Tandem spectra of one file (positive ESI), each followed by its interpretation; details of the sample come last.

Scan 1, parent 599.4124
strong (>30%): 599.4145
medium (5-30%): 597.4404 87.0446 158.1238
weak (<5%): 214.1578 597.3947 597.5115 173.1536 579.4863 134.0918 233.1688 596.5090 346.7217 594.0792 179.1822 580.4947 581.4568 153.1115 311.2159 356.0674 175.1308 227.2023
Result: Ion formula probably C33H59O9+. This scan alone may not settle the call. It comes off at 512 s.

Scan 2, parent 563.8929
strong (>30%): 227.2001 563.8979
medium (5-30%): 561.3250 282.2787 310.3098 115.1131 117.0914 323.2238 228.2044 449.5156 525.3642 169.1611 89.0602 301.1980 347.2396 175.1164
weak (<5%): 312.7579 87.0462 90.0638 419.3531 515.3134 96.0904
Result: Small ions: 117.0914 C6H13O2+, 89.0602 C4H9O2+. No formula scored well. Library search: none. It comes off at 520 s.

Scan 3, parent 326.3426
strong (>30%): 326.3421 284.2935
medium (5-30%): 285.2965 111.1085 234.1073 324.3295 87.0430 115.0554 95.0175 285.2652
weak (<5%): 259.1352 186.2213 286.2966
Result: Ion formula probably C21H44NO+. It comes off at 504 s.

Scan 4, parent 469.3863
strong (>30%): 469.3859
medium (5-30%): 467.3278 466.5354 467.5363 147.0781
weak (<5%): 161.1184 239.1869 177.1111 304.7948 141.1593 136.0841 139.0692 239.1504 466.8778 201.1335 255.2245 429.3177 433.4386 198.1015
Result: Composition C26H54NaO5+; not identified further. This ion alone may not settle the call. It comes off at 512 s.

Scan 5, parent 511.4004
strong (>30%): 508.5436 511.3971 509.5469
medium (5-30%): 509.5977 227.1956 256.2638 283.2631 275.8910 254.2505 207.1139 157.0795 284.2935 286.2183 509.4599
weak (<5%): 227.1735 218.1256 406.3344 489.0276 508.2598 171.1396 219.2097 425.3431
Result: Ion formula probably C28H56NaO6+. This scan alone may not settle the call. Some main peaks are unassigned, so the spectrum may be mixed. It comes off at 522 s.

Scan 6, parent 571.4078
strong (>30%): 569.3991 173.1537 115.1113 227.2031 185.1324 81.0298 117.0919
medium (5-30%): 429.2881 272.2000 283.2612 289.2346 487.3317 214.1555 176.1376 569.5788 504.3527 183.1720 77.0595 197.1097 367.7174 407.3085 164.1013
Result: Small ions: 173.1537 C10H21O2+, 77.0595 C3H9O2+. No formula scored well. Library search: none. It comes off at 514 s.

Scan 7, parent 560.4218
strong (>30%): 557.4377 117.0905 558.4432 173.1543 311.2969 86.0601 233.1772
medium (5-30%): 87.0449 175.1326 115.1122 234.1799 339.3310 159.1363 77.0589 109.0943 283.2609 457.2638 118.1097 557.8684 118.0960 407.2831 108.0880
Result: Small ions: 173.1543 C10H21O2+, 115.1122 C7H15O+, 87.0449 C4H7O2+, 86.0601 C4H8NO+, 77.0589 C3H9O2+. No formula scored well. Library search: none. It comes off at 512 s.

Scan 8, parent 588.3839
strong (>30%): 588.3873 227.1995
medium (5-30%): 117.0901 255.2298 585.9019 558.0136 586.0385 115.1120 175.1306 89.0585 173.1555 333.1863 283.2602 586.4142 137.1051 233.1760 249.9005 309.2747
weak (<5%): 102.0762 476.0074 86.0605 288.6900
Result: Small ions: 115.1120 C7H15O+, 89.0585 C4H9O2+, 86.0605 C4H8NO+. Possible markers: 89.0585 (polyethylene glycol unit). No formula scored well. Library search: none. It comes off at 519 s.

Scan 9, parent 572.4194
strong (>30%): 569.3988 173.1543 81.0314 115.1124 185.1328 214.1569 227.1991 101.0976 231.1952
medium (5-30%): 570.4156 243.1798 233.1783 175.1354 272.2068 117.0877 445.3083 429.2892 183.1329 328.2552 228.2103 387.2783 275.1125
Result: Small ions: 173.1543 C10H21O2+, 115.1124 C7H15O+. No formula scored well. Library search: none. It comes off at 513 s.

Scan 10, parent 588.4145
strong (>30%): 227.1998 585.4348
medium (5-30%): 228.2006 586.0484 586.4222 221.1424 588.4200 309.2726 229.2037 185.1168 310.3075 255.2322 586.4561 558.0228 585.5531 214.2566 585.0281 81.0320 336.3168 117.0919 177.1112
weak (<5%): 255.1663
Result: Ion formula probably C31H58NO9+. This scan alone may not settle the call. It comes off at 515 s.
Peak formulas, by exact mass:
  m/z 185.1168 C10H17O3+
  m/z 227.1998 C14H27O2+
  m/z 255.2322 C16H31O2+

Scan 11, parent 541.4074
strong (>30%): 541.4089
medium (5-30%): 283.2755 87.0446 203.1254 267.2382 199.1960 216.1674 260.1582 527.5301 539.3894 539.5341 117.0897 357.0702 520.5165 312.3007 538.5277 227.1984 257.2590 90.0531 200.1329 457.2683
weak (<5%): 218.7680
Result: Ion formula probably C29H58NaO7+. This ion alone may not settle the call. It comes off at 514 s.

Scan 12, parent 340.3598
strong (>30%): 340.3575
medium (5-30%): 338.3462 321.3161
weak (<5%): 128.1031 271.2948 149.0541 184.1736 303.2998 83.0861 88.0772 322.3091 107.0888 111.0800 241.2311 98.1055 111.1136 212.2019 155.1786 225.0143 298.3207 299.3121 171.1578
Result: Small ions: 83.0861 C6H11+. No formula scored well. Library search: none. It comes off at 513 s.

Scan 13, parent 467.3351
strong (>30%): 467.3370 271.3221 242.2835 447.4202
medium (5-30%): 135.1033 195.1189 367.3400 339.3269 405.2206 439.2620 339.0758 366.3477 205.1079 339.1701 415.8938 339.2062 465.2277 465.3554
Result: Ion formula probably C25H48NaO6+. This ion alone may not settle the call. It comes off at 510 s.

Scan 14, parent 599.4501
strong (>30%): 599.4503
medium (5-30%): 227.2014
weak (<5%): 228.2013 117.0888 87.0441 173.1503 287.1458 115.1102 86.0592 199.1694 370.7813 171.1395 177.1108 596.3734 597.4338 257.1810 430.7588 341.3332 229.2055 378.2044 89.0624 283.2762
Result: Ion formula probably C32H64NaO8+. It comes off at 517 s.
Peak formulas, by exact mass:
  m/z 87.0441 C4H7O2+
  m/z 199.1694 C12H23O2+
  m/z 227.2014 C14H27O2+
  m/z 287.1458 C12H24NaO6+
  m/z 599.4503 C32H64NaO8+ (precursor)

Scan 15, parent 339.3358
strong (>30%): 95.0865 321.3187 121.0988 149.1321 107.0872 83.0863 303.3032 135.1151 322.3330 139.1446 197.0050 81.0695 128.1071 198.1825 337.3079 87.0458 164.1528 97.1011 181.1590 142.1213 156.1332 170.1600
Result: Small ions: 128.1071 C7H14NO+, 97.1011 C7H13+, 83.0863 C6H11+, 81.0695 C6H9+. No formula scored well. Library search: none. It comes off at 505 s.

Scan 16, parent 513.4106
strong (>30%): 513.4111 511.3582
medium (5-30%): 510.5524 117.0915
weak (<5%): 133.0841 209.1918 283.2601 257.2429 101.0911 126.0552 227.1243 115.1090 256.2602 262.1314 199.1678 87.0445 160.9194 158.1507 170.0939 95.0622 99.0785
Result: Ion formula probably C28H58NaO6+. This ion alone may not settle the call. It comes off at 511 s.

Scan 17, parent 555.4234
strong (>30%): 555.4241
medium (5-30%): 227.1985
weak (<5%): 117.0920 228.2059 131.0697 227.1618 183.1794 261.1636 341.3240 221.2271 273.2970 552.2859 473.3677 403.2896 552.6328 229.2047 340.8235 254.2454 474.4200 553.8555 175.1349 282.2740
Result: Composition C30H60NaO7+; not identified further. This scan alone may not settle the call. It comes off at 520 s.

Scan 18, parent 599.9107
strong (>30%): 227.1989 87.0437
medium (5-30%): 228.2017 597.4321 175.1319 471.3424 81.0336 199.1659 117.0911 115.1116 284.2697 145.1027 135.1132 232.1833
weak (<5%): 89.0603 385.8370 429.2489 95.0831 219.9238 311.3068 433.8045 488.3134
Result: Small ions: 117.0911 C6H13O2+, 87.0437 C4H7O2+, 81.0336 C5H5O+. No formula scored well. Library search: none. It comes off at 516 s.

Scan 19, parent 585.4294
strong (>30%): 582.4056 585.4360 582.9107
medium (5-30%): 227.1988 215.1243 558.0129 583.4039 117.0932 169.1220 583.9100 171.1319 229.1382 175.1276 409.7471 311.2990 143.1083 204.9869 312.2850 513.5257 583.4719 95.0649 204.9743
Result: Ion formula probably C31H62NaO8+. This scan alone may not settle the call. It comes off at 513 s.

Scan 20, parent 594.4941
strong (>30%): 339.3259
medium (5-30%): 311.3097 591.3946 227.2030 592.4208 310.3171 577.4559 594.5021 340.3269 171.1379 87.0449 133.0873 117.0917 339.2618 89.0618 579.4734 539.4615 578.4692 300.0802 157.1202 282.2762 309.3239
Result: Ion formula probably C32H68NO8+. This scan alone may not settle the call. Some main peaks are unassigned, so the spectrum may be mixed. It comes off at 519 s.

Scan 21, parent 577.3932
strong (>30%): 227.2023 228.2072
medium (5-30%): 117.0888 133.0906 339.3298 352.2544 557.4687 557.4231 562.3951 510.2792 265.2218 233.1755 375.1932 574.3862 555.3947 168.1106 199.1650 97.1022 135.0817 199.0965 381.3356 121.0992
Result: Ion formula probably C30H57O10+. It comes off at 517 s.

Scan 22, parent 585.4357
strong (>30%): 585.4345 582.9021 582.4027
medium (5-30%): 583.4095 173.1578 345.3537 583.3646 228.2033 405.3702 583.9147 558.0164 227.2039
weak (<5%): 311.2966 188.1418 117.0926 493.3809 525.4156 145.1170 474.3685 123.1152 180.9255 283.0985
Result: Ion formula probably C31H62NaO8+. This scan alone may not settle the call. Some main peaks are unassigned, so the spectrum may be mixed. It comes off at 512 s.

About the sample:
Organism or sample type: Homo sapiens
Acquired on: maXis impact HD
Preparation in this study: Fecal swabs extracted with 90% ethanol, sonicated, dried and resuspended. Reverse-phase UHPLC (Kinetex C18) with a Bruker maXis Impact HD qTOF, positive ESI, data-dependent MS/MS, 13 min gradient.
Material: stool (fecal swab)
Extract: 90% ethanol-water
Method: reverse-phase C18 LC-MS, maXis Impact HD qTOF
Data set: American Gut Phase 1 - Metabolomics
